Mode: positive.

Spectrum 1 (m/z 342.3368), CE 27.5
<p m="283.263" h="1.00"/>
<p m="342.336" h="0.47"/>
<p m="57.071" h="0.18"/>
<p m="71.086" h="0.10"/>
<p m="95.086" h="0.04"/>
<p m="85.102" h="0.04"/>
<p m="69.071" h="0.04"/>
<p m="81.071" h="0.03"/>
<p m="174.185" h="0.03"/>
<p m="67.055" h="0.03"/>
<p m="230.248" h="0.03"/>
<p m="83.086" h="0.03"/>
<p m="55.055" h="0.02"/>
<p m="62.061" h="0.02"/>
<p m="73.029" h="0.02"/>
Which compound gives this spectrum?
Likely hexadecanoylcholine, CCCCCCCCCCCCCCCC(=O)OCC[N+](C)(C)C or a close isomer (C21H44NO2, [M]+). Likely class: Organonitrogen compounds.
Peak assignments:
57.071 C4H9+
71.086 C5H11+
85.102 C6H13+
95.086 C7H11+
283.263 C18H35O2+
342.336 C21H44NO2+ precursor
Chance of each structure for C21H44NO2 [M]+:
hexadecanoylcholine, CCCCCCCCCCCCCCCC(=O)OCC[N+](C)(C)C 71%
not listed 29%

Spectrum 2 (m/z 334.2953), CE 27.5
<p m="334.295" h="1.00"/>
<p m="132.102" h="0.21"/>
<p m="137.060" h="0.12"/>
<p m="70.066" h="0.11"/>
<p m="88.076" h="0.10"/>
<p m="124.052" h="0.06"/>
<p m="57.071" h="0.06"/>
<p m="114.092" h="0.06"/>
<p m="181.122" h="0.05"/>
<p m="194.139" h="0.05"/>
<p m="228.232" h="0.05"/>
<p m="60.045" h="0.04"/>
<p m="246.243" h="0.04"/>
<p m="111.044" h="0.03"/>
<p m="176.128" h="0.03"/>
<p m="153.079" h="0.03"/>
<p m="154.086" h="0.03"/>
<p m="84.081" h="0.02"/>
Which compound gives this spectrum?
Ion C18H40NO4+, likely [M]+ of C18H40NO4; structure open.
Peak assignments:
57.071 C4H9+
60.045 C2H6NO+
70.066 C4H8N+
84.081 C5H10N+
88.076 C4H10NO+
111.044 C6H7O2+
114.092 C6H12NO+
132.102 C6H14NO2+
176.128 C8H18NO3+
181.122 C11H17O2+
194.139 C8H20NO4+
228.232 C14H30NO+
246.243 C14H32NO2+
334.295 C18H40NO4+ precursor
Chance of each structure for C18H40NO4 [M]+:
CCCCCCCCCC[N+](CCO)(CCO)CCOCCO (in silico) 18%
not listed 82%

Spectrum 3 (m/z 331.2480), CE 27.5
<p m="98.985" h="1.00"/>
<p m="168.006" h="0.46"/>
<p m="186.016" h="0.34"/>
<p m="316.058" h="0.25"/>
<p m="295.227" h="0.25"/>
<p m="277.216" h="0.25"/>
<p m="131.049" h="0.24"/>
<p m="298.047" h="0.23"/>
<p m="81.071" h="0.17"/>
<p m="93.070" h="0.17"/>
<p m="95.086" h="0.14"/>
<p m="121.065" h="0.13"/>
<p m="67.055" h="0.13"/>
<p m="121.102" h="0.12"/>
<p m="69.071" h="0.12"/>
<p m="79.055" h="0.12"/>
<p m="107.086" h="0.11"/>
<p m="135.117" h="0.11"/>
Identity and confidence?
Tentative composition C18H35O5+.

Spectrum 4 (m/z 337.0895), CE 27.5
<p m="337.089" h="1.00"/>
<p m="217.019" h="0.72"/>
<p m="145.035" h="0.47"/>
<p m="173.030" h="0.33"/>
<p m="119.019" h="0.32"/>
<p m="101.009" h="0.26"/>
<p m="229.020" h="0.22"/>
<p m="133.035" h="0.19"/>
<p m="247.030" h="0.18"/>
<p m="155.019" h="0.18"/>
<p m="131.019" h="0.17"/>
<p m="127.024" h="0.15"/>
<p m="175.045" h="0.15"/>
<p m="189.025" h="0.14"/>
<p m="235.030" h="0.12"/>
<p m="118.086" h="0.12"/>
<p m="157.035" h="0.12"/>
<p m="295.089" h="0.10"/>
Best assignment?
Small ions: 118.086 C5H12NO2+. No formula scored well. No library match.

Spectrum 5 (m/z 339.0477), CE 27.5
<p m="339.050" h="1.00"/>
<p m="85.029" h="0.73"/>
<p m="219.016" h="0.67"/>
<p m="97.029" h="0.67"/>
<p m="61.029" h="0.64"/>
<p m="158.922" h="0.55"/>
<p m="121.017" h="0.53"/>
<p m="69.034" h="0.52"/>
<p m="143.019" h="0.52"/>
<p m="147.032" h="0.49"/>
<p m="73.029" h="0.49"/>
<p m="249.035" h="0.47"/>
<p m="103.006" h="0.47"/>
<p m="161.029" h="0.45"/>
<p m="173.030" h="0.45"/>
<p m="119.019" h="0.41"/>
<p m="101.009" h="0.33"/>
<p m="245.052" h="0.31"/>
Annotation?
Small ions: 97.029 C5H5O2+, 85.029 C4H5O2+. No formula scored well. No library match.

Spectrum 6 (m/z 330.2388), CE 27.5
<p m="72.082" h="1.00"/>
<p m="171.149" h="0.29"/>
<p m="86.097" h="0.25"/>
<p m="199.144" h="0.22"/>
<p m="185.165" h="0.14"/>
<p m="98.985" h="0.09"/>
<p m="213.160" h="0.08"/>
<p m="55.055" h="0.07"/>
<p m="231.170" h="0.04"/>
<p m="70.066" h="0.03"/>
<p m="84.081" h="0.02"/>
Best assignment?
Ion C16H32N3O4+, likely [M+H]+ of C16H31N3O4; structure open.
Peak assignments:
55.055 C4H7+
72.082 C4H10N+
86.097 C5H12N+
171.149 C9H19N2O+
185.165 C10H21N2O+
199.144 C10H19N2O2+
213.160 C11H21N2O2+
Chance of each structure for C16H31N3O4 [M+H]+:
Val-Val-Leu, CC(C)CC(NC(=O)C(NC(=O)C(N)C(C)C)C(C)C)C(=O)O 29%
Val-Val-Ile, CCC(C)C(NC(=O)C(NC(=O)C(N)C(C)C)C(C)C)C(=O)O 18%
not listed 53%

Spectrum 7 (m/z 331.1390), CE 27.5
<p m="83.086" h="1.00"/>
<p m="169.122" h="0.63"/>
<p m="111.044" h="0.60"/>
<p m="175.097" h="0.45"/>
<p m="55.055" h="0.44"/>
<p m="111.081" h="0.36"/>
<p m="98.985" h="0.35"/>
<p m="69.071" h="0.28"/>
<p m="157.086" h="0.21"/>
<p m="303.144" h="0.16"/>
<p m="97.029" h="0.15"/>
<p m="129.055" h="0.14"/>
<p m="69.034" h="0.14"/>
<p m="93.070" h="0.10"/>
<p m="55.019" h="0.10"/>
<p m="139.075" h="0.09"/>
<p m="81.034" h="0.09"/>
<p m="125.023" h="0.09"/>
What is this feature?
Ion C15H23O8+, likely [M+H]+ of C15H22O8; structure open.
Peak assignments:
55.019 C3H3O+
55.055 C4H7+
69.034 C4H5O+
69.071 C5H9+
81.034 C5H5O+
83.086 C6H11+
93.070 C7H9+
97.029 C5H5O2+
111.044 C6H7O2+
111.081 C7H11O+
125.023 C6H5O3+
129.055 C6H9O3+
139.075 C8H11O2+
157.086 C8H13O3+
169.122 C10H17O2+
175.097 C8H15O4+
303.144 C14H23O7+

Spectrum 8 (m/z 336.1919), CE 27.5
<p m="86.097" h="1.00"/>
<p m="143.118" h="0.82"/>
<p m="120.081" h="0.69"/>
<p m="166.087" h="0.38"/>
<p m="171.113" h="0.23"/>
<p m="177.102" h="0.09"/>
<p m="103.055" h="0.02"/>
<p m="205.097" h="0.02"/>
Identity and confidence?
Tentatively Gly-Leu-Phe, CC(C)CC(NC(=O)CN)C(=O)NC(Cc1ccccc1)C(=O)O or a related isomer (C17H25N3O4, [M+H]+).
Peak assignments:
86.097 C5H12N+
120.081 C8H10N+
143.118 C7H15N2O+
166.087 C9H12NO2+
171.113 C8H15N2O2+
177.102 C10H13N2O+
Chance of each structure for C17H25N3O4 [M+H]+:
Gly-Leu-Phe, CC(C)CC(NC(=O)CN)C(=O)NC(Cc1ccccc1)C(=O)O 29%
Gly-Phe-Leu, CC(C)CC(NC(=O)C(Cc1ccccc1)NC(=O)CN)C(=O)O 5%
Gly-Phe-Ile, CCC(C)C(NC(=O)C(Cc1ccccc1)NC(=O)CN)C(=O)O 5%
Gly-Ile-Phe, CCC(C)C(NC(=O)CN)C(=O)NC(Cc1ccccc1)C(=O)O 5%
not listed 56%

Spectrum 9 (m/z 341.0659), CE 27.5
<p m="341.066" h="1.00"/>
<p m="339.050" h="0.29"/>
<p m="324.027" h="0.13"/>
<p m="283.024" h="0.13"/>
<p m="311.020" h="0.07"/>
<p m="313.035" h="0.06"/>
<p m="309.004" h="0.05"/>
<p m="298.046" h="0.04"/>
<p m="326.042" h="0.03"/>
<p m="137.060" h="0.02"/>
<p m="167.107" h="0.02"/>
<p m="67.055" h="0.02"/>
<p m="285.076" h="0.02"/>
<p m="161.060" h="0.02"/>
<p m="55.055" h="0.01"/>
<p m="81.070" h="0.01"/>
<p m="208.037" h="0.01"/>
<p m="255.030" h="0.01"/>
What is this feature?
Tentative composition C18H13O7+.

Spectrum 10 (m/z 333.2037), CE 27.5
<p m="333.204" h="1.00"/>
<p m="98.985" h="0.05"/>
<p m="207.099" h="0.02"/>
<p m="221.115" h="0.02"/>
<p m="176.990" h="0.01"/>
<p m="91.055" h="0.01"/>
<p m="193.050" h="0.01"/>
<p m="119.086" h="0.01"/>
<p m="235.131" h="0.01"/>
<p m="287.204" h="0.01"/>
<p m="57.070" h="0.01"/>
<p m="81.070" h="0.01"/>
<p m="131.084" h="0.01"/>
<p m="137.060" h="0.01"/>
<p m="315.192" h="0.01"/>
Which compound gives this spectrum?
Tentative composition C18H30NaO4+.
Peak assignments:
57.070 C4H9+
81.070 C6H9+
91.055 C7H7+
119.086 C9H11+
137.060 C8H9O2+
207.099 C10H16NaO3+
221.115 C11H18NaO3+
235.131 C12H20NaO3+
333.204 C18H30NaO4+ precursor

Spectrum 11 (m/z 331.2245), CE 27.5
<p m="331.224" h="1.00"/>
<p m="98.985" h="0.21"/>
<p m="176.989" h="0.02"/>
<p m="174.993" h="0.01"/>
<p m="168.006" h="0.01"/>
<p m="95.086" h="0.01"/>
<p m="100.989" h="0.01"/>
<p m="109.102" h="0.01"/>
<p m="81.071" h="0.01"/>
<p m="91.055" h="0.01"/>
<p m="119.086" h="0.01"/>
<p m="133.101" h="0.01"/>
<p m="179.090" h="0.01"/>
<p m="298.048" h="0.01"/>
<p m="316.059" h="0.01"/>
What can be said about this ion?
Formula candidates: C19H32NaO3+, score 0.31. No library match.

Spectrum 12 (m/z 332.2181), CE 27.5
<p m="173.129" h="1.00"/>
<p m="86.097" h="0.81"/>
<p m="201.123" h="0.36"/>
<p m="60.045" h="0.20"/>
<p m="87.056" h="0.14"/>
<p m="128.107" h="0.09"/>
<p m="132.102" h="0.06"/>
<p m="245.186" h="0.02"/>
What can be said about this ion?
Tentatively Ser-Ile-Leu, CCC(C)C(NC(=O)C(N)CO)C(=O)NC(CC(C)C)C(=O)O or a related isomer (C15H29N3O5, [M+H]+). Likely class: Carboxylic acids and derivatives.
Peak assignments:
60.045 C2H6NO+
86.097 C5H12N+
87.056 C3H7N2O+
128.107 C7H14NO+
132.102 C6H14NO2+
173.129 C8H17N2O2+
201.123 C9H17N2O3+
Chance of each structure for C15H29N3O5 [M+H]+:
Ser-Ile-Ile, CCC(C)C(NC(=O)C(NC(=O)C(N)CO)C(C)CC)C(=O)O 16%
Ser-Ile-Leu, CCC(C)C(NC(=O)C(N)CO)C(=O)NC(CC(C)C)C(=O)O 10%
Ser-Leu-Leu, CC(C)CC(NC(=O)C(CC(C)C)NC(=O)C(N)CO)C(=O)O 4%
Ser-Leu-Ile, CCC(C)C(NC(=O)C(CC(C)C)NC(=O)C(N)CO)C(=O)O 4%
not listed 66%

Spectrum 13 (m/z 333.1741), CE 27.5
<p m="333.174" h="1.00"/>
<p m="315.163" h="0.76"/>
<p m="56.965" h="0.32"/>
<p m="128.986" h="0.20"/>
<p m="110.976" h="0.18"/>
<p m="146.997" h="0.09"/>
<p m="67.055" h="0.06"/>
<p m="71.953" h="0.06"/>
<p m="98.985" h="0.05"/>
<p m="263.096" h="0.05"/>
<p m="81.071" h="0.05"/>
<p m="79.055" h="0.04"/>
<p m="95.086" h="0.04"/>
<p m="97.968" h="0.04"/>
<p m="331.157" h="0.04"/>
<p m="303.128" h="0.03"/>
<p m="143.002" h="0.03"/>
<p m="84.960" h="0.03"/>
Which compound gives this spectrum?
Probably not a sample metabolite as such: calcium adduct ion, CaC18H29O3+.

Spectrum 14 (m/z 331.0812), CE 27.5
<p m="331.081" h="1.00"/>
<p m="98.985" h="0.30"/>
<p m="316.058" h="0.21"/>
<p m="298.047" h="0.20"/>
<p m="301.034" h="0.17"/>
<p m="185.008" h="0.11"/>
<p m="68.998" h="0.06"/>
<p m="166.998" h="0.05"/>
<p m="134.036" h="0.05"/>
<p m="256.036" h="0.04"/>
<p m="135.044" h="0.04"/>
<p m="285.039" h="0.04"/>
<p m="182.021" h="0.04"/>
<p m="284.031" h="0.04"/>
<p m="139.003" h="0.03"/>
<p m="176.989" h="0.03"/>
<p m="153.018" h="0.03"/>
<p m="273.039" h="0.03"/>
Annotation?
Ion formula C17H15O7+; adduct and structure open.
Peak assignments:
68.998 C3HO2+
134.036 C8H6O2+•
135.044 C8H7O2+
153.018 C7H5O4+
182.021 C8H6O5+•
185.008 C7H5O6+
256.036 C14H8O5+•
273.039 C14H9O6+
284.031 C15H8O6+•
285.039 C15H9O6+
298.047 C16H10O6+•
301.034 C15H9O7+
316.058 C16H12O7+•
331.081 C17H15O7+ precursor

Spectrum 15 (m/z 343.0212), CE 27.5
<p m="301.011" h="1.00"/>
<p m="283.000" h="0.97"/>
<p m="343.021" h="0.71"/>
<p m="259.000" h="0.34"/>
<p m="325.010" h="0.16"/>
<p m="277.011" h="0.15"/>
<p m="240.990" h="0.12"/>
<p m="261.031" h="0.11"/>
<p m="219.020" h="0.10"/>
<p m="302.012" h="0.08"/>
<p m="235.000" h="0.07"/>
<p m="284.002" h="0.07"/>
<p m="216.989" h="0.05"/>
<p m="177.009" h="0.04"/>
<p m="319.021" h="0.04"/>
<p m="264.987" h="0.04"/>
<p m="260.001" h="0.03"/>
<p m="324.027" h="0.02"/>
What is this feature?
Likely metal adduct ion.

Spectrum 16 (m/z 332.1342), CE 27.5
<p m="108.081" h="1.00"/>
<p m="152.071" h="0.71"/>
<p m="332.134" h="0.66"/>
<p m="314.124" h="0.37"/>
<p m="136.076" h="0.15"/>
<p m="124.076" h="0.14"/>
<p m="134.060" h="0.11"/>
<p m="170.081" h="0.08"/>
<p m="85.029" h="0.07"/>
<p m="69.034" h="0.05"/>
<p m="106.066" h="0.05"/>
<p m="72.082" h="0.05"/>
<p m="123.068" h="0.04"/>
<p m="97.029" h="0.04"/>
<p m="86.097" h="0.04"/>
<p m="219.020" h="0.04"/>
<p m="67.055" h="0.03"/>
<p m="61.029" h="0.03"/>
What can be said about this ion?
Tentatively Pyridoxine + O-Hex, Cc1ncc(COC2OC(CO)C(O)C(O)C2O)c(CO)c1O or a related isomer (C14H21NO8, [M+H]+). Likely class: Pyridines and derivatives.
Peak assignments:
69.034 C4H5O+
72.082 C4H10N+
85.029 C4H5O2+
86.097 C5H12N+
97.029 C5H5O2+
106.066 C7H8N+
108.081 C7H10N+
124.076 C7H10NO+
134.060 C8H8NO+
136.076 C8H10NO+
152.071 C8H10NO2+
170.081 C8H12NO3+
314.124 C14H20NO7+
332.134 C14H22NO8+ precursor
Chance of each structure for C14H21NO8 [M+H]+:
Pyridoxine + O-Hex, Cc1ncc(COC2OC(CO)C(O)C(O)C2O)c(CO)c1O 24%
Cc1ncc(COCC2OC(O)C(O)C(O)C2O)c(CO)c1O 6%
Cc1ncc(COC2(CO)OC(CO)C(O)C2O)c(CO)c1O 4%
not listed 66%

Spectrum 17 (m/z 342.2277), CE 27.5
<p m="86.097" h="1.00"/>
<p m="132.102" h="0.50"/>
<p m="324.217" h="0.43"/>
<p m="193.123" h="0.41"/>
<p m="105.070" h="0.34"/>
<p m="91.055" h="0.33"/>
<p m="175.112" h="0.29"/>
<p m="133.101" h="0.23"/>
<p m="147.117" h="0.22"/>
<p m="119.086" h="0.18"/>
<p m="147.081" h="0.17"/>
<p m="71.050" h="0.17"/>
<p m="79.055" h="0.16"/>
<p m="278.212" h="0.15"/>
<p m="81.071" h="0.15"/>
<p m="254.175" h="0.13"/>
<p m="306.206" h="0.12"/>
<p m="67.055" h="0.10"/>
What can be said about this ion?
Tentatively CCC(C)C(NC(=O)CC1CCC(=O)C1CCCCCO)C(=O)O or a related isomer (C18H31NO5, [M+H]+). Likely class: Carboxylic acids and derivatives.
Peak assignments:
67.055 C5H7+
71.050 C4H7O+
79.055 C6H7+
81.071 C6H9+
86.097 C5H12N+
91.055 C7H7+
105.070 C8H9+
119.086 C9H11+
132.102 C6H14NO2+
133.101 C10H13+
147.081 C10H11O+
147.117 C11H15+
175.112 C12H15O+
193.123 C12H17O2+
254.175 C14H24NO3+
278.212 C17H28NO2+
306.206 C18H28NO3+
324.217 C18H30NO4+
Chance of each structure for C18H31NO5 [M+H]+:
CCC(C)C(NC(=O)CC1CCC(=O)C1CCCCCO)C(=O)O 36%
not listed 64%

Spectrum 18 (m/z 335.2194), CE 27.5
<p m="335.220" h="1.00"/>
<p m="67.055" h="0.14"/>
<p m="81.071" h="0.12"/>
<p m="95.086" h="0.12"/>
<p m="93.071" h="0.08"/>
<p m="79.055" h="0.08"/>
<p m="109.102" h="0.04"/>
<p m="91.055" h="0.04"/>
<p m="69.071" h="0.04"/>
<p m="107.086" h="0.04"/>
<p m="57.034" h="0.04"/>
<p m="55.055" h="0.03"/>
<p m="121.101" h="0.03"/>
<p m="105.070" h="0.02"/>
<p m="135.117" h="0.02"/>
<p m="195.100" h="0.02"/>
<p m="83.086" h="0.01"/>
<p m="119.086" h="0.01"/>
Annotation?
Ion C18H32NaO4+, likely [M+Na]+ of C18H32O4; structure open.
Peak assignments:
55.055 C4H7+
57.034 C3H5O+
67.055 C5H7+
69.071 C5H9+
79.055 C6H7+
81.071 C6H9+
83.086 C6H11+
91.055 C7H7+
93.071 C7H9+
95.086 C7H11+
105.070 C8H9+
107.086 C8H11+
109.102 C8H13+
119.086 C9H11+
121.101 C9H13+
135.117 C10H15+
195.100 C9H16NaO3+
335.220 C18H32NaO4+ precursor

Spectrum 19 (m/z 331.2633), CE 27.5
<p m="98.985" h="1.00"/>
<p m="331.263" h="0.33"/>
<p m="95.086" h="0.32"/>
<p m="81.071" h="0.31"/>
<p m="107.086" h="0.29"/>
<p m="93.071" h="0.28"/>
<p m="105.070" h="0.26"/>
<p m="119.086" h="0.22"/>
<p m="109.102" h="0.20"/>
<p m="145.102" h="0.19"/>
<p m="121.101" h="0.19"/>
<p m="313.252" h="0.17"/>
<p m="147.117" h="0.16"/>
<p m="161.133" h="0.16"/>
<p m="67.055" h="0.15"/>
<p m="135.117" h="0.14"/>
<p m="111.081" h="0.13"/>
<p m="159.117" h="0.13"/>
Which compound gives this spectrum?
Ion formula C22H35O2+; adduct and structure open.
Peak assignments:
67.055 C5H7+
81.071 C6H9+
93.071 C7H9+
95.086 C7H11+
105.070 C8H9+
107.086 C8H11+
109.102 C8H13+
111.081 C7H11O+
119.086 C9H11+
121.101 C9H13+
135.117 C10H15+
145.102 C11H13+
147.117 C11H15+
159.117 C12H15+
161.133 C12H17+
313.252 C22H33O+
331.263 C22H35O2+ precursor

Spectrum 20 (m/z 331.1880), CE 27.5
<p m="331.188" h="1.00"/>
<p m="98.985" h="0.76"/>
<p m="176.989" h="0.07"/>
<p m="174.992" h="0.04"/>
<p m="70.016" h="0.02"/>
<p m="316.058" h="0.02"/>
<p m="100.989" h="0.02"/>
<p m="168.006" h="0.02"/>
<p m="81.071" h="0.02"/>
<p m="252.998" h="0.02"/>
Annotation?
Tentative composition C18H28NaO4+.

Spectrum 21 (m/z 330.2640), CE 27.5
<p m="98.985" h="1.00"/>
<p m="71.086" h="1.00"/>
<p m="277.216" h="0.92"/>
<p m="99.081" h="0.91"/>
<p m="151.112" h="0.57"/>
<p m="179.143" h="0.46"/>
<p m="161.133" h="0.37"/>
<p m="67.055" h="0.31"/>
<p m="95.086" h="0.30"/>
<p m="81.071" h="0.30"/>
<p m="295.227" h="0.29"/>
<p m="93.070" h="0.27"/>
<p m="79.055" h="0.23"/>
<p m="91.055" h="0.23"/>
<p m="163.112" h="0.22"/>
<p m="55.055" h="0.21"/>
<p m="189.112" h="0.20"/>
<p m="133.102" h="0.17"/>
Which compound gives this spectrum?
Ion C18H36NO4+, likely [M+NH4]+ of C18H32O4; structure open.
Peak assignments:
55.055 C4H7+
67.055 C5H7+
71.086 C5H11+
79.055 C6H7+
81.071 C6H9+
91.055 C7H7+
93.070 C7H9+
95.086 C7H11+
99.081 C6H11O+
133.102 C10H13+
151.112 C10H15O+
161.133 C12H17+
163.112 C11H15O+
179.143 C12H19O+
189.112 C9H17O4+
277.216 C18H29O2+
295.227 C18H31O3+

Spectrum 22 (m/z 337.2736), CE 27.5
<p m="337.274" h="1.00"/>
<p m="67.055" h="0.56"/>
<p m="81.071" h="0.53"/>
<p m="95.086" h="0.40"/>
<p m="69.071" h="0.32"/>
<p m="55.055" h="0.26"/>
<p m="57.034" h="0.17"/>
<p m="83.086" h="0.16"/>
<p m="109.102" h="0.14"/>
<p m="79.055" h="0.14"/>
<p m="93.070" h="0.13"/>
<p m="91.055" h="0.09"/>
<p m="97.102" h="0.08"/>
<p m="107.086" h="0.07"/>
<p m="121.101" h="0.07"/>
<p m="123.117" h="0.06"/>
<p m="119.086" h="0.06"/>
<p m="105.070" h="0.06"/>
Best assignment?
Likely the lipid MG 18:2 (C21H38O4, [M+H-H2O]+).
Peak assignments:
55.055 C4H7+
57.034 C3H5O+
67.055 C5H7+
69.071 C5H9+
79.055 C6H7+
81.071 C6H9+
83.086 C6H11+
91.055 C7H7+
93.070 C7H9+
95.086 C7H11+
97.102 C7H13+
105.070 C8H9+
107.086 C8H11+
109.102 C8H13+
119.086 C9H11+
121.101 C9H13+
123.117 C9H15+
337.274 C21H37O3+ precursor

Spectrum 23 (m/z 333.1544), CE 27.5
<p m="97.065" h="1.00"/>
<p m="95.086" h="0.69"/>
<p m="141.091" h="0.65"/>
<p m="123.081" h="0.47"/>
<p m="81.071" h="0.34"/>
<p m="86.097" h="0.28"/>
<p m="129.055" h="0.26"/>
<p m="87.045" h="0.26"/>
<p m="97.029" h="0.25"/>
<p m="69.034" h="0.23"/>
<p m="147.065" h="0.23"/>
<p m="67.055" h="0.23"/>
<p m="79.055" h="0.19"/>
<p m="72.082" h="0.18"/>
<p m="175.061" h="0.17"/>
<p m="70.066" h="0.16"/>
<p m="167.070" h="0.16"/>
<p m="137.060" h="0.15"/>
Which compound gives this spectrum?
Small ions: 141.091 C8H13O2+, 129.055 C6H9O3+, 123.081 C8H11O+, 97.065 C6H9O+, 97.029 C5H5O2+, 95.086 C7H11+, 87.045 C4H7O2+, 86.097 C5H12N+, 81.071 C6H9+. Commonly read as 86.097 (leucine or isoleucine immonium), though other structures fit. No formula scored well. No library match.

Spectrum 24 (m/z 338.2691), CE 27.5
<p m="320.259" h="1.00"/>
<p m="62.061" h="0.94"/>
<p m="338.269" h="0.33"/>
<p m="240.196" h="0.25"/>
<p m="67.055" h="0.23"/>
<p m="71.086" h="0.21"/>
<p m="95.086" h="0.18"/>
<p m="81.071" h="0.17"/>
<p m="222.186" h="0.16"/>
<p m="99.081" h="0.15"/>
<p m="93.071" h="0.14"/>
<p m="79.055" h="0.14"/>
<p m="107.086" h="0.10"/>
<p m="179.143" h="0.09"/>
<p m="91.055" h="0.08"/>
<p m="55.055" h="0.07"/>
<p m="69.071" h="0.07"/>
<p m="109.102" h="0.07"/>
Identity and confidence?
A weak lead: NAE 18:3;O, C20H35NO3, [M+H]+.
Peak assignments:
55.055 C4H7+
62.061 C2H8NO+
67.055 C5H7+
69.071 C5H9+
71.086 C5H11+
79.055 C6H7+
81.071 C6H9+
91.055 C7H7+
93.071 C7H9+
95.086 C7H11+
99.081 C6H11O+
107.086 C8H11+
109.102 C8H13+
179.143 C12H19O+
222.186 C14H24NO+
240.196 C14H26NO2+
320.259 C20H34NO2+
338.269 C20H36NO3+ precursor

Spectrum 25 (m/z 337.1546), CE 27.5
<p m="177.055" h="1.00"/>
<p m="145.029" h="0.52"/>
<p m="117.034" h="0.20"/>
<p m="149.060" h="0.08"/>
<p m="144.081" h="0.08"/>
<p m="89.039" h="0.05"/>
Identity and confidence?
Likely COc1cc(C=CC(=O)NCCc2c[nH]c3ccccc23)ccc1O (C20H20N2O3, [M+H]+).
Peak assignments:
89.039 C7H5+
117.034 C8H5O+
144.081 C10H10N+ from *CCc1c[nH]c2ccccc12
145.029 C9H5O2+
149.060 C9H9O2+ from *C=Cc1ccc(O)c(OC)c1
177.055 C10H9O3+ feruloyl acylium
Chance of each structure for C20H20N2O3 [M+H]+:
COc1cc(C=CC(=O)NCCc2c[nH]c3ccccc23)ccc1O 76%
not listed 24%

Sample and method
Study organism: Bassia scoparia
Instrument: Q Exactive
Dataset: Reference metabolome of Bassia scoparia, several tissues, redundant spectra removed
